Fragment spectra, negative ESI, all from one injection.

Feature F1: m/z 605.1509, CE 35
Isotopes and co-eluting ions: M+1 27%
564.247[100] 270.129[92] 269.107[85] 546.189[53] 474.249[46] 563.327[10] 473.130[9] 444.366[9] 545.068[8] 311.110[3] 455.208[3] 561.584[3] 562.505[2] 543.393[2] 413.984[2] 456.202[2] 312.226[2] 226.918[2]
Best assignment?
Ion formula C28H29O15-; adduct and structure open. A better scan would help confirm this. Some main peaks are unassigned, so the spectrum may be mixed. tR 84.4 min.

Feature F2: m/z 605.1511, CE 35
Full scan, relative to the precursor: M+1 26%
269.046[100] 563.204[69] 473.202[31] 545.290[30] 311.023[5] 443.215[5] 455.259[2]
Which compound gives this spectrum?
Best ion formula, uncertain: C28H29O15-. Some main peaks are unassigned, so the spectrum may be mixed. tR 84.6 min.

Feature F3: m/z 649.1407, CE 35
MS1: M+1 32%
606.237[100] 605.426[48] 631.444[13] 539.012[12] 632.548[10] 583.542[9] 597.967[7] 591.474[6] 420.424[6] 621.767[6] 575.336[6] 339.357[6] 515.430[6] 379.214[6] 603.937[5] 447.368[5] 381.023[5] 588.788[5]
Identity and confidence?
Best ion formula, uncertain: C29H29O17-. A better scan would help confirm this. Some main peaks are unassigned, so the spectrum may be mixed. tR 84.9 min.

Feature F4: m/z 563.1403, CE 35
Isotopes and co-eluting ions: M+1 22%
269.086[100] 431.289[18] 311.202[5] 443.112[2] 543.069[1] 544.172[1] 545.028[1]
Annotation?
Ion formula C26H27O14-; adduct and structure open. A better scan would help confirm this. tR 83.8 min.

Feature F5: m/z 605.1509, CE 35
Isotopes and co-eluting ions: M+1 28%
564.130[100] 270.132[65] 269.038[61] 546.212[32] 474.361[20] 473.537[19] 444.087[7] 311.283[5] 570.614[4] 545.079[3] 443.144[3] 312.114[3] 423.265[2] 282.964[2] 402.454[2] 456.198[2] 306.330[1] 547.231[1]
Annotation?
Ion formula C28H29O15-; adduct and structure open. A better scan would help confirm this. Some main peaks are unassigned, so the spectrum may be mixed. tR 83.8 min.

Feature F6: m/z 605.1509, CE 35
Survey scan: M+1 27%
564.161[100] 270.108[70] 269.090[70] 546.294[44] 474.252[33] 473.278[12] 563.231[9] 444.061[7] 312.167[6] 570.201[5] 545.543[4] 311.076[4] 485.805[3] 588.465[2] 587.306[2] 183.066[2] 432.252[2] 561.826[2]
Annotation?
Best ion formula, uncertain: C28H29O15-. A better scan would help confirm this. Some main peaks are unassigned, so the spectrum may be mixed. tR 84.9 min.

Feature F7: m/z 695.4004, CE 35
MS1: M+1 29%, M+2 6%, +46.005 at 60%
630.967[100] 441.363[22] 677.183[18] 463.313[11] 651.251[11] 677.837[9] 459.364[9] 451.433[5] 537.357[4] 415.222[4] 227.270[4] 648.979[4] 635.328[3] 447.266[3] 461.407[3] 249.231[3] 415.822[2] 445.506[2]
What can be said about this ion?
Best ion formula, uncertain: C37H59O12-. Another ion of the same compound would help confirm this. Some main peaks are unassigned, so the spectrum may be mixed. tR 85.1 min.

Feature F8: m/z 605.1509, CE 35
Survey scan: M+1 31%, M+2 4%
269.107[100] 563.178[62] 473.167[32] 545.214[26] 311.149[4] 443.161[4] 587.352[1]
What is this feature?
Best ion formula, uncertain: C28H29O15-. A better scan would help confirm this. Some main peaks are unassigned, so the spectrum may be mixed. tR 84.0 min.

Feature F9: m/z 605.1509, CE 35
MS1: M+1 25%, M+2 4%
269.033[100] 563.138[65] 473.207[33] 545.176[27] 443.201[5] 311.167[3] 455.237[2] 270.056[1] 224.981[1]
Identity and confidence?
Best ion formula, uncertain: C28H29O15-. A better scan would help confirm this. tR 85.1 min.

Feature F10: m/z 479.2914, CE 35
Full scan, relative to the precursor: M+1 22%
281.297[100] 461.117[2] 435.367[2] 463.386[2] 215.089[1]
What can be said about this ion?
Tentative formulas, best first: C29H39N2O4-, score 0.24. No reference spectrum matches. tR 84.3 min.

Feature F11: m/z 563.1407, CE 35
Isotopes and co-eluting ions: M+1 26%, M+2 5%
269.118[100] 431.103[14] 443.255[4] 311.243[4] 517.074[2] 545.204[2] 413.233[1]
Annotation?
Best ion formula, uncertain: C26H27O14-. A better scan would help confirm this. tR 85.0 min.
Peak formulas, by exact mass: 269.118 C17H17O3-

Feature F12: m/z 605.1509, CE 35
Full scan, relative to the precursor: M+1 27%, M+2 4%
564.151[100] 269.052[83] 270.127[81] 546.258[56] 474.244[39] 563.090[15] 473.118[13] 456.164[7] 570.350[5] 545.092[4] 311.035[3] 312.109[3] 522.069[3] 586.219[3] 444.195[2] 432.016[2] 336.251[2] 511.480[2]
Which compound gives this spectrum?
Best ion formula, uncertain: C28H29O15-. tR 83.8 min.
Peak formulas, by exact mass: 564.151 C26H28O14-•; 270.127 C17H18O3-•; 269.052 C8H13O10-

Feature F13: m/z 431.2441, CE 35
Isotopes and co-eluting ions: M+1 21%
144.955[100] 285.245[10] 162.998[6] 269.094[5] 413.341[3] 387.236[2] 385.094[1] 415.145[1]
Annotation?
Ion formula C25H35O6-; adduct and structure open. A better scan would help confirm this. Some main peaks are unassigned, so the spectrum may be mixed. tR 84.3 min.

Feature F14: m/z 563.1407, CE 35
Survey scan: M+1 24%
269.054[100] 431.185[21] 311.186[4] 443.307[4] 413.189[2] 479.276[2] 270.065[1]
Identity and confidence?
Ion formula C26H27O14-; adduct and structure open. A better scan would help confirm this. tR 84.4 min.

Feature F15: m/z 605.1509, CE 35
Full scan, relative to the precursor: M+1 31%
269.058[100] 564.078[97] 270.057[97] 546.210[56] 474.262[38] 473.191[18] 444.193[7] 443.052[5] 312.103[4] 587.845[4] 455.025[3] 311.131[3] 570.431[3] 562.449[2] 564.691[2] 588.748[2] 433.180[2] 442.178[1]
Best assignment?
Ion formula C28H29O15-; adduct and structure open. A better scan would help confirm this. Some main peaks are unassigned, so the spectrum may be mixed. tR 84.3 min.

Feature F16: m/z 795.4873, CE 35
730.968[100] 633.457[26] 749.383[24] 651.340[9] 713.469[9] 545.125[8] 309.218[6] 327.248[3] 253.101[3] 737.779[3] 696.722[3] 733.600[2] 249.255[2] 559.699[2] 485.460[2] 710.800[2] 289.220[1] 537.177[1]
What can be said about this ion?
Best ion formula, uncertain: C43H71O13-. A better scan would help confirm this. Some main peaks are unassigned, so the spectrum may be mixed. The spectrum may be mixed. tR 85.3 min.

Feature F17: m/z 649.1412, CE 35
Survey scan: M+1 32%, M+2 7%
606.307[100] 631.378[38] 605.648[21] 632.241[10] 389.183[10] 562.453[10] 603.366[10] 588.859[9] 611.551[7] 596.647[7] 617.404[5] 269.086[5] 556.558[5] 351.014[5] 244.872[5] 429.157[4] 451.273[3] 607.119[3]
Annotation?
Best ion formula, uncertain: C29H29O17-. A better scan would help confirm this. Some main peaks are unassigned, so the spectrum may be mixed. tR 84.8 min.

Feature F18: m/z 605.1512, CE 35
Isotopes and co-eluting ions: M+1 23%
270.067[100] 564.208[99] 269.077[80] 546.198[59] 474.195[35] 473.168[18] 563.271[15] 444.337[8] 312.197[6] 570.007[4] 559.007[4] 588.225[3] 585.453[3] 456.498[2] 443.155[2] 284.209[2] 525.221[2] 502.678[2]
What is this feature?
Best ion formula, uncertain: C28H29O15-. A better scan would help confirm this. Some main peaks are unassigned, so the spectrum may be mixed. tR 84.9 min.

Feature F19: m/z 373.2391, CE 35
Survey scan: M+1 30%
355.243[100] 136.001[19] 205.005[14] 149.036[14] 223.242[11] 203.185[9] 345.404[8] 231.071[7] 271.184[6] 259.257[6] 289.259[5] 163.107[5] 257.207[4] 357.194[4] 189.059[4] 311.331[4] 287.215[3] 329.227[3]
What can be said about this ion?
Best ion formula, uncertain: C23H33O4-. A better scan would help confirm this. Some main peaks are unassigned, so the spectrum may be mixed. tR 84.3 min.

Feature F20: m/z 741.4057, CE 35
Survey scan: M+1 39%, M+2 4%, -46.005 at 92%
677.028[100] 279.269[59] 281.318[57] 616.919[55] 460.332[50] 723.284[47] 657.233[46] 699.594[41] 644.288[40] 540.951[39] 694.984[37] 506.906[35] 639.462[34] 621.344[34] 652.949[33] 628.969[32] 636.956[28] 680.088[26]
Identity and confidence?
Best ion formula, uncertain: C38H61O14-. Some main peaks are unassigned, so the spectrum may be mixed. tR 84.5 min.

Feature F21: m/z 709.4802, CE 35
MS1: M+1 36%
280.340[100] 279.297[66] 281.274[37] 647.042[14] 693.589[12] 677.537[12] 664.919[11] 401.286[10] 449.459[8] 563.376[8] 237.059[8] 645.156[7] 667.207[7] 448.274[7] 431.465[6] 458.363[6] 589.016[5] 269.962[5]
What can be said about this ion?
Ion formula C40H70O8P-; adduct and structure open. A better scan would help confirm this. Some main peaks are unassigned, so the spectrum may be mixed. tR 85.2 min.

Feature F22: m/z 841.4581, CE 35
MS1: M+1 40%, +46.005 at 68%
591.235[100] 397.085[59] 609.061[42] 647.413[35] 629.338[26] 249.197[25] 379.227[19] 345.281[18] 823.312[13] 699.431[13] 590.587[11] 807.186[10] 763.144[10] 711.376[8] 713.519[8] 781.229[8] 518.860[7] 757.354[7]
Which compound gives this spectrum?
Best ion formula, uncertain: C43H69O16-. tR 84.8 min.

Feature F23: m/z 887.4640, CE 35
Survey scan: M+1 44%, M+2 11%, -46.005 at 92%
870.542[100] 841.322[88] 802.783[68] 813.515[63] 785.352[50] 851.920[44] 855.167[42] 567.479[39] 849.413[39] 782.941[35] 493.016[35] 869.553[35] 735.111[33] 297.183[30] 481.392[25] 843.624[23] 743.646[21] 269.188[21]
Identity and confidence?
Best ion formula, uncertain: C44H71O18-. A better scan would help confirm this. Some main peaks are unassigned, so the spectrum may be mixed. tR 85.4 min.

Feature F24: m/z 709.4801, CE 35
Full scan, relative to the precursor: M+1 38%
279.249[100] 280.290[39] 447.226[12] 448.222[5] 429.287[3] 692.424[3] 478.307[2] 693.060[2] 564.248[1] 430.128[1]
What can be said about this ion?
Ion formula C40H70O8P-; adduct and structure open. A better scan would help confirm this. Some main peaks are unassigned, so the spectrum may be mixed. tR 84.3 min.

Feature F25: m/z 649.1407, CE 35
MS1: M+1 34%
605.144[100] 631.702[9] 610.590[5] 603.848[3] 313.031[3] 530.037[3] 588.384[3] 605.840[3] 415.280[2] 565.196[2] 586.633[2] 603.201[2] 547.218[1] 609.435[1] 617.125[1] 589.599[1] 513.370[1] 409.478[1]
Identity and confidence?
Best ion formula, uncertain: C29H29O17-. A better scan would help confirm this. tR 85.2 min.

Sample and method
Listed for the study as a whole: Petroselinum crispum, blank sample
Instrument: LTQ-FT (Thermo Fisher Scientific)
Sample metadata: organism: Petroselinum crispum; treatment: greenhouse grown, 15N labeled; tissue: shoot
Data set: LC-MS analysis of parsley
